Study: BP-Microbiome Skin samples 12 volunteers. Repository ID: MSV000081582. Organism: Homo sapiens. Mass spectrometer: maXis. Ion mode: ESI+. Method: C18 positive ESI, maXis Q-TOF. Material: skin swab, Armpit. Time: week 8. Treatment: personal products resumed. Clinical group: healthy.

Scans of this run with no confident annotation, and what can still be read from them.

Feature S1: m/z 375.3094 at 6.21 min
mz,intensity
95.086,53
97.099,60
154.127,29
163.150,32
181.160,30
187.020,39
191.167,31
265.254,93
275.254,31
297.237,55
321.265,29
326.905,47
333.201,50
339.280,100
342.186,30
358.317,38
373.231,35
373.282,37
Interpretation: Best ion formula, uncertain: C21H43O5+. This scan alone may not settle the call. Much of the strong signal is not assigned to this ion.

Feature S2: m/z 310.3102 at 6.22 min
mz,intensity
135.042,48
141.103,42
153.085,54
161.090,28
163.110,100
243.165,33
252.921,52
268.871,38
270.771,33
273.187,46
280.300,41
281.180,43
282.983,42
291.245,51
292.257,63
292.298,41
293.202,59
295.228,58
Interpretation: Neutral losses: H2O to 292.298, CH2O to 280.300.

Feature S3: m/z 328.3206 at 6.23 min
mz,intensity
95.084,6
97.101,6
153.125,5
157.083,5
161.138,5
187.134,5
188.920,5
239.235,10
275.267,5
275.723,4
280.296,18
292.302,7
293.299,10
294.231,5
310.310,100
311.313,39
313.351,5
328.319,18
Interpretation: C20H42NO2+; most likely C20H41NO2 as [M+H]+. No structure assigned. (p = 0.86).
Fragment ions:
  95.084 = C7H11+
  97.101 = C7H13+
  239.235 = C16H31O+
  292.302 = C20H38N+
  310.310 = C20H40NO+
  328.319 = C20H42NO2+ (precursor)

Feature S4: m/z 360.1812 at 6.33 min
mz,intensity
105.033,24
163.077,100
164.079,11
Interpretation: [M+NH4]+ of C20H22O5; best candidate, uncertain: Di(propylene glycol) dibenzoate, CC(COCC(C)OC(=O)c1ccccc1)OC(=O)c1ccccc1. (p = 0.63).
Ranked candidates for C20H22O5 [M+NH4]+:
  Di(propylene glycol) dibenzoate, CC(COCC(C)OC(=O)c1ccccc1)OC(=O)c1ccccc1: 0.63
  2-(2-benzoyloxypropoxy)propyl benzoate, CC(COC(=O)c1ccccc1)OCC(C)OC(=O)c1ccccc1: 0.14
  2-(1-benzoyloxypropan-2-yloxy)propyl benzoate, CC(COC(=O)c1ccccc1)OC(C)COC(=O)c1ccccc1: 0.06
  3-(3-benzoyloxypropoxy)propyl benzoate, O=C(OCCCOCCCOC(=O)c1ccccc1)c1ccccc1: 0.04
  not listed: 0.13
Fragment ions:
  105.033 = C7H5O+
  163.077 = C10H11O2+

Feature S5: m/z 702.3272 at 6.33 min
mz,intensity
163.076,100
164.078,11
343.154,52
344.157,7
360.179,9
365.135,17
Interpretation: C40H48NO10+; most likely C20H22O5 as [2M+NH4]+. No structure assigned. Another ion of the same compound would help confirm this. (p = 0.81).
Fragment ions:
  163.076 = C10H11O2+
  343.154 = C20H23O5+
  360.179 = C20H26NO5+

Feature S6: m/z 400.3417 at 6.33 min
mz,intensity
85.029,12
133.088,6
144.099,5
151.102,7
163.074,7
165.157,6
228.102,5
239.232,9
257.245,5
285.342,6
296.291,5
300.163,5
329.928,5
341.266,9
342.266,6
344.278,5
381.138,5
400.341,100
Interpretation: Best ion formula, uncertain: C23H46NO4+.

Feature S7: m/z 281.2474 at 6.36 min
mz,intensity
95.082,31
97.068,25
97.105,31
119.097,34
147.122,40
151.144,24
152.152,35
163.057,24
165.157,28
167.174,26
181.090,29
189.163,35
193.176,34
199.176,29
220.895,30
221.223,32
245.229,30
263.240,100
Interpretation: Ion formula C18H33O2+; adduct and structure open. This scan alone may not settle the call. Much of the strong signal is not assigned to this ion.

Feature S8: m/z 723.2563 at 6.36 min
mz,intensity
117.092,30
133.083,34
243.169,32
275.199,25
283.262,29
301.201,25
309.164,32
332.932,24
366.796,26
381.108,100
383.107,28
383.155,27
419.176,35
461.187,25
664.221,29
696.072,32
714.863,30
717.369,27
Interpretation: Low-mass fragments fit 117.092 C6H13O2+. Tentative formulas, best first: C28H43N4O18+ (76% of fragment height).

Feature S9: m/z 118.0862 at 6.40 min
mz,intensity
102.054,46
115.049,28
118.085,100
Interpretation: Ion formula C5H12NO2+; adduct and structure open. This scan alone may not settle the call. (p = 0.95).
Fragment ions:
  102.054 = C4H8NO2+
  118.085 = C5H12NO2+ (precursor)

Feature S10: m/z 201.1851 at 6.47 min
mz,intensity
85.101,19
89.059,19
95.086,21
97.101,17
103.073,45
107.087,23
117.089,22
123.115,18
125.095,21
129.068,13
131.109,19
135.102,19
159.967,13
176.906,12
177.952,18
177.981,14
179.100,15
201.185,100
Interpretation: C12H25O2+; most likely C12H24O2 as [M+H]+. No structure assigned.

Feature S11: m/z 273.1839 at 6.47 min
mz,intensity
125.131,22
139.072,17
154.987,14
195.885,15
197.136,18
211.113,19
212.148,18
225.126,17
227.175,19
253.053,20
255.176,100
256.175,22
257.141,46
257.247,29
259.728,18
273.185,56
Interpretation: Ion formula C18H25O2+; adduct and structure open. This scan alone may not settle the call.

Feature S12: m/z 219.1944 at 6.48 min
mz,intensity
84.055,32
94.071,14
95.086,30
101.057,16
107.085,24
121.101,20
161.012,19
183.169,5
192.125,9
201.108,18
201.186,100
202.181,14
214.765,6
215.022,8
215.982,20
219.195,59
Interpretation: Best ion formula, uncertain: C12H27O3+. This scan alone may not settle the call. (p = 0.88).
Ranked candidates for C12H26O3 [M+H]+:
  8,8-Dimethoxy-2,6-dimethyl-2-octanol, COC(CC(C)CCCC(C)(C)O)OC: 0.13
  not listed: 0.87
Fragment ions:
  95.086 = C7H11+
  107.085 = C8H11+
  121.101 = C9H13+
  201.186 = C12H25O2+
  219.195 = C12H27O3+ (precursor)

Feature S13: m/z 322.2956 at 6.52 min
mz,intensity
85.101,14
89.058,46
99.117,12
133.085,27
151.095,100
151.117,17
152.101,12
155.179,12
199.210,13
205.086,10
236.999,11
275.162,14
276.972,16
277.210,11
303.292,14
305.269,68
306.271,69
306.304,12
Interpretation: C17H40NO4+; most likely C17H36O4 as [M+NH4]+. No structure assigned.

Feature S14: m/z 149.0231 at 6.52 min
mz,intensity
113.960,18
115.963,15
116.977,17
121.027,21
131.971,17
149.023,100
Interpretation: Best ion formula, uncertain: C8H5O3+.

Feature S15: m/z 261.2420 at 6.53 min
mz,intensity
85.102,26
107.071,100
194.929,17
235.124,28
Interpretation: Best ion formula, uncertain: C15H33O3+. (p = 0.52).
Fragment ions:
  85.102 = C6H13+
  107.071 = C4H11O3+

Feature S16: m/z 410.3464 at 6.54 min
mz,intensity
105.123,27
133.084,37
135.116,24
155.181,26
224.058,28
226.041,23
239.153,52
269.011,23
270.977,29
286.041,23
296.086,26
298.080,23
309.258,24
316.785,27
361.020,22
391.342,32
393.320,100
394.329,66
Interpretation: Ion formula C21H48NO6+; adduct and structure open. This scan alone may not settle the call. Much of the strong signal is not assigned to this ion.

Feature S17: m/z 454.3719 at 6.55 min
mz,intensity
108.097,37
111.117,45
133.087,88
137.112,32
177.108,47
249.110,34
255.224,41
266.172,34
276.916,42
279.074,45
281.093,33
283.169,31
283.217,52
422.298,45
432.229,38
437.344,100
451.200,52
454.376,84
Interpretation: Best ion formula, uncertain: C23H52NO7+. This scan alone may not settle the call. Much of the strong signal is not assigned to this ion.

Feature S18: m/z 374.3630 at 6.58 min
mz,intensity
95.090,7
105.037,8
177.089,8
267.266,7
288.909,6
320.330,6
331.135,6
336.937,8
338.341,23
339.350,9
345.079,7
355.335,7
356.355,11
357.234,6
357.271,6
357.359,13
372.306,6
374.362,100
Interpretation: Best ion formula, uncertain: C22H48NO3+.

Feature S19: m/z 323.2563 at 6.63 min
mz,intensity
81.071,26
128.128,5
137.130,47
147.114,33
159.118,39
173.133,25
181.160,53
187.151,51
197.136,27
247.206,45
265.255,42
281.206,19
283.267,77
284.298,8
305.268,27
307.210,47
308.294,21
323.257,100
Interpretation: Best ion formula, uncertain: C18H36NaO3+. Another ion of the same compound would help confirm this.

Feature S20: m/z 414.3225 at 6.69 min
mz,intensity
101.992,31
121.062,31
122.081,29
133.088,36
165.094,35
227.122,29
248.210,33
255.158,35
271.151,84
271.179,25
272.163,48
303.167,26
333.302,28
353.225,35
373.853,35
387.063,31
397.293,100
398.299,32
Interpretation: Best ion formula, uncertain: C23H44NO5+. Much of the strong signal is not assigned to this ion.

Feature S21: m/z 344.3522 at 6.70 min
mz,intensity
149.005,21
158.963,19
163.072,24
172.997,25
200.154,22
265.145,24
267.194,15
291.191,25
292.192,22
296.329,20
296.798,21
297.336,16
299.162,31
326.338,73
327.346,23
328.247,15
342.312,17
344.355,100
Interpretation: Best ion formula, uncertain: C21H46NO2+. Much of the strong signal is not assigned to this ion.

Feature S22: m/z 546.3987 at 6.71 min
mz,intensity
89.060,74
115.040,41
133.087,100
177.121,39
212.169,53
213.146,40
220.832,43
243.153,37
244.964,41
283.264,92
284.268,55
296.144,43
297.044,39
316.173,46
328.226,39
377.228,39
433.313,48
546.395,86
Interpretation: Best ion formula, uncertain: C29H56NO8+. This scan alone may not settle the call.

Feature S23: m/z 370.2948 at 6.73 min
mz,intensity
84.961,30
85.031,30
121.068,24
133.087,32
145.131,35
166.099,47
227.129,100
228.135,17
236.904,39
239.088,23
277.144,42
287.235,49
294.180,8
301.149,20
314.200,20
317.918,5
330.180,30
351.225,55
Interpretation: Ion formula C21H40NO4+; adduct and structure open. This scan alone may not settle the call.

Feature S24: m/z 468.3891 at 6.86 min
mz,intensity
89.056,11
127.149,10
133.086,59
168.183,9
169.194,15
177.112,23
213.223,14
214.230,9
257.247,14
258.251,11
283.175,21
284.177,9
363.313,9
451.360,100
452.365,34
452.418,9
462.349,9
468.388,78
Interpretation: Best ion formula, uncertain: C24H54NO7+. (p = 0.60).
Ranked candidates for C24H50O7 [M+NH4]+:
  Hexaethylene glycol monododecyl ether, CCCCCCCCCCCCOCCOCCOCCOCCOCCOCCO: 0.44
  not listed: 0.56
Fragment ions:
  127.149 = C9H19+
  169.194 = C12H25+
  213.223 = C14H29O+
  257.247 = C16H33O2+
  283.175 = C12H27O7+
  451.360 = C24H51O7+
  468.388 = C24H54NO7+ (precursor)

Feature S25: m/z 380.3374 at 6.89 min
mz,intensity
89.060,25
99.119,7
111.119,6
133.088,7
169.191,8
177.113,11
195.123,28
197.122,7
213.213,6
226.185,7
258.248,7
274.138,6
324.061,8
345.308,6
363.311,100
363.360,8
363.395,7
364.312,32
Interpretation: Likely 3,6,9,12-Tetraoxatetracosan-1-ol, CCCCCCCCCCCCOCCOCCOCCOCCO or a close isomer (C20H42O5, [M+NH4]+). (p = 0.79).
Ranked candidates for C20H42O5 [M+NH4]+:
  3,6,9,12-Tetraoxatetracosan-1-ol, CCCCCCCCCCCCOCCOCCOCCOCCO: 0.79
  not listed: 0.21
Fragment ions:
  195.123 = C8H19O5+
  363.311 = C20H43O5+
